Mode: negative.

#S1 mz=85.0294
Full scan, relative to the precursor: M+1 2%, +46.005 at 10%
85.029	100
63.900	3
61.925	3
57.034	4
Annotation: Composition C4H5O2-; not identified further. Possibly formed in the source. Elutes at 14.8 min. CE 40.

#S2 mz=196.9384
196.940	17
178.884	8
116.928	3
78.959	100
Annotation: Likely Medronic acid, O=P(O)(O)CP(=O)(O)O (CH6O6P2, [M+Na-2H]-). Likely class: Organic phosphonic acids and derivatives. Another ion of the same compound would help confirm this. Elutes at 14.8 min. CE 40.
Peaks: m/z 78.959 O3P- metaphosphate | m/z 196.940 precursor

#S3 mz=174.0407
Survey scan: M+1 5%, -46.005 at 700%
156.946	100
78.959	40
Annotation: Tentative composition C6H8NO5-. Much of the strong signal is not assigned to this ion. Elutes at 14.8 min. CE 40.

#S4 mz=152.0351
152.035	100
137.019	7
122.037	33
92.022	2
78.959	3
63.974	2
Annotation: Ion C7H6NO3-, likely [M-H]- of C7H7NO3; structure open. Elutes at 14.8 min. CE 40.

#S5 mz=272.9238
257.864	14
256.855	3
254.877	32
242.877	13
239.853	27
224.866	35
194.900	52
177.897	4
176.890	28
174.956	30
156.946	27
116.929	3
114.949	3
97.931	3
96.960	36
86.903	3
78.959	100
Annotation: Likely inorganic or metal-containing ion. The spectrum may be mixed. Elutes at 14.8 min. CE 40.

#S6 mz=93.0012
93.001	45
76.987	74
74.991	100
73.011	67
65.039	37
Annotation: Tentative composition C2H5O2S-. Another ion of the same compound would help confirm this. The spectrum may be mixed. Elutes at 14.8 min. CE 40.

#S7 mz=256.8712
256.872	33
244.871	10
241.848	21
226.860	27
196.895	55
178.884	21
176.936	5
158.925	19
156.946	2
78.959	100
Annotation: Likely inorganic or metal-containing ion. Elutes at 14.8 min. CE 40.

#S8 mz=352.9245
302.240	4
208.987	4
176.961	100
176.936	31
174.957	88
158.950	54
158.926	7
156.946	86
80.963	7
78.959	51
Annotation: Likely inorganic or metal-containing ion. Elutes at 14.8 min. CE 40.

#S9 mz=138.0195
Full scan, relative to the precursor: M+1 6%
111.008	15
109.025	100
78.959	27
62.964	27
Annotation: Ion C6H4NO3-, likely [M-H]- of C6H5NO3; structure open. Much of the strong signal is not assigned to this ion. Elutes at 14.8 min. CE 40.

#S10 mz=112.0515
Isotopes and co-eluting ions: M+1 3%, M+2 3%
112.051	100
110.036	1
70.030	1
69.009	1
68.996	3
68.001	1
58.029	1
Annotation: Composition C4H6N3O-; not identified further. Elutes at 14.8 min. CE 40.

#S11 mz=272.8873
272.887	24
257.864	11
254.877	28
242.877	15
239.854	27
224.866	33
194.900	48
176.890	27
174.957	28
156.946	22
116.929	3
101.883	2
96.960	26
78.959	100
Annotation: Likely inorganic or metal-containing ion. Elutes at 14.8 min. CE 40.

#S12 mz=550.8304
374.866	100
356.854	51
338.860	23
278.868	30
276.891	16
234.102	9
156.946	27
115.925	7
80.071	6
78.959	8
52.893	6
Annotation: Likely inorganic or metal-containing ion. Elutes at 14.8 min. CE 40.

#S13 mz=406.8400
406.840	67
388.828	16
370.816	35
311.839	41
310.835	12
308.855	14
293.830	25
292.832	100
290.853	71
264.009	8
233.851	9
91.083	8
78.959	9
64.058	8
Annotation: Likely inorganic or metal-containing ion. Elutes at 14.8 min. CE 40.

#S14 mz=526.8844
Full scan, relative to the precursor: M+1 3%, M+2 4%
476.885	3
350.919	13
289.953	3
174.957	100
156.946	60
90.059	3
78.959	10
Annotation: Likely inorganic or metal-containing ion. Elutes at 14.8 min. CE 40.

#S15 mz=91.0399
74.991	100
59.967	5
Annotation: Ion C3H7O3-, likely [M-H]- of C3H8O3; structure open. Much of the strong signal is not assigned to this ion. The spectrum may be mixed. Elutes at 14.8 min. CE 40.

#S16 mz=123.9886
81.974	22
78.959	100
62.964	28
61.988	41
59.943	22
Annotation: Likely inorganic or metal-containing ion. Elutes at 14.8 min. CE 40.

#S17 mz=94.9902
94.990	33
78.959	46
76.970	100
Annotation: Tentative composition CH4O3P-. The spectrum may be mixed. Elutes at 14.8 min. CE 40.

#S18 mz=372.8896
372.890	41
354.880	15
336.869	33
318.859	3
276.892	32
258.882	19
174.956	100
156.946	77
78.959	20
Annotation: Likely inorganic or metal-containing ion. The spectrum may be mixed. Elutes at 14.8 min. CE 40.

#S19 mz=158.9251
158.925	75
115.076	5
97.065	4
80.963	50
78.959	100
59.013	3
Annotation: Likely inorganic or metal-containing ion. The spectrum may be mixed. Elutes at 14.8 min. CE 40.

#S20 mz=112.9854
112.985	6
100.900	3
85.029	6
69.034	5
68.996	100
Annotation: [M-H]- of C2HF3O2; a weak lead is Trifluoroacetic acid, O=C(O)C(F)(F)F or something close to it. Likely class: Carboxylic acids and derivatives. The spectrum may be mixed. Elutes at 14.8 min. CE 40.
Peaks: m/z 68.996 CF3- (CO2 lost) | m/z 112.985 precursor
Possible structures for C2HF3O2 [M-H]- (probability): Trifluoroacetic acid, O=C(O)C(F)(F)F, p=49% | none of these, p=51%

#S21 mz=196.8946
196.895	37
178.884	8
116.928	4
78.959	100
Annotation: Likely inorganic or metal-containing ion. The spectrum may be mixed. Elutes at 14.8 min. CE 40.

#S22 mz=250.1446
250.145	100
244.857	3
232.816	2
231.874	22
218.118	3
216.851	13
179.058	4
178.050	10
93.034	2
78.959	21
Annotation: Losses from the precursor: CH4O to 218.118. By mass alone: 93.034 C6H5O-. Elutes at 14.8 min. CE 40.

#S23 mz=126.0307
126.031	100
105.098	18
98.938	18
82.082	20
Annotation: Tentative composition C4H4N3O2-. Elutes at 14.8 min. CE 40.

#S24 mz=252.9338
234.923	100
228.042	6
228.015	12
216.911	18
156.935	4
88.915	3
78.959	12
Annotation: Likely inorganic or metal-containing ion. Elutes at 14.8 min. CE 40.

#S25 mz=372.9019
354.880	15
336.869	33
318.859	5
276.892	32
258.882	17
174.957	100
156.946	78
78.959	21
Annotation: Likely inorganic or metal-containing ion. Elutes at 14.9 min. CE 40.

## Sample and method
MS platform: Thermo Q Exactive HF-X Orbitrap
Preparation in this study: Tissue (10 mg) extracted in 80% methanol with heavy-labelled internal standards; HILIC ZIC-pHILIC pH 9; Q Exactive HF-X, positive/negative polarity switching, full MS; pooled QC injected regularly.
Method: data-dependent MS/MS, negative mode
Run type: pooled QC
Run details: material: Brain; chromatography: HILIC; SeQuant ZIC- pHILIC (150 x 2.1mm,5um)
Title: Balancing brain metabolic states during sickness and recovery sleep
